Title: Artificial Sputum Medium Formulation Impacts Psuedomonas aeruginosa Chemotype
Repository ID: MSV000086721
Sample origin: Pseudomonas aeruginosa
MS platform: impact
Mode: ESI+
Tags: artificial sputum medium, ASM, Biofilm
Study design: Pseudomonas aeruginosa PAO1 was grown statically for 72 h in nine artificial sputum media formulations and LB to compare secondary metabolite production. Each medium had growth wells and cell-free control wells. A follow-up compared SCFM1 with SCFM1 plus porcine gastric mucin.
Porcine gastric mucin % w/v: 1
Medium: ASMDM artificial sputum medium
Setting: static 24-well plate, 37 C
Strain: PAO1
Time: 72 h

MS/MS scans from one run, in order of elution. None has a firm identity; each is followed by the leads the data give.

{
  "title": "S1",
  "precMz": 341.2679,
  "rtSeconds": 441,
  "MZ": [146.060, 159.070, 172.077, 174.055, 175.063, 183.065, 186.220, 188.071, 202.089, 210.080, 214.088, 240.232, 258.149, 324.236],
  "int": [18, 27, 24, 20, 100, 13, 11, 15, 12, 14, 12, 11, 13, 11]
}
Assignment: No formula scored well. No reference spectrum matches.

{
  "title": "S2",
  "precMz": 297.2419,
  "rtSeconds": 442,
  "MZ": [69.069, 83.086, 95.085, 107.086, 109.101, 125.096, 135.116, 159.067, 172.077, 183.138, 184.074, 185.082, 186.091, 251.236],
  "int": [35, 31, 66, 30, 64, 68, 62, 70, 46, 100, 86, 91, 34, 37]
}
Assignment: Losses from the precursor: CH2O2 to 251.236. Low-mass fragments fit 135.116 C10H15+, 125.096 C8H13O+, 109.101 C8H13+, 95.085 C7H11+. No formula scored well. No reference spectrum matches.

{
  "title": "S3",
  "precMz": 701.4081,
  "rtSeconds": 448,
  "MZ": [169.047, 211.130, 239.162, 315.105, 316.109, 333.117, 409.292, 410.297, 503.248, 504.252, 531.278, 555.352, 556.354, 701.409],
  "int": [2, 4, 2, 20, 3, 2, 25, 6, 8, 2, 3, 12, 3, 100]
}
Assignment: [M+Na]+ of C34H62O13; a weak lead is CCCCCCCCCC(CC(=O)O)OC(=O)CC(CCCCCCC)OC1OC(C)C(O)C(O)C1OC1OC(C)C(O)C(O)C1O or something close to it. Likely class: Fatty Acyls.
Ranked candidates for C34H62O13 [M+Na]+: CCCCCCCCCC(CC(=O)O)OC(=O)CC(CCCCCCC)OC1OC(C)C(O)C(O)C1OC1OC(C)C(O)C(O)C1O 38%; something else 62%
Annotated peaks: 169.047 = C6H10NaO4+; 211.130 = C10H20NaO3+; 239.162 = C12H24NaO3+; 315.105 = C12H20NaO8+; 333.117 = C14H21O9+; 409.292 = C22H42NaO5+; 503.248 = C24H39O11+; 555.352 = C30H51O9+; 701.409 = C34H62NaO13+ (precursor)
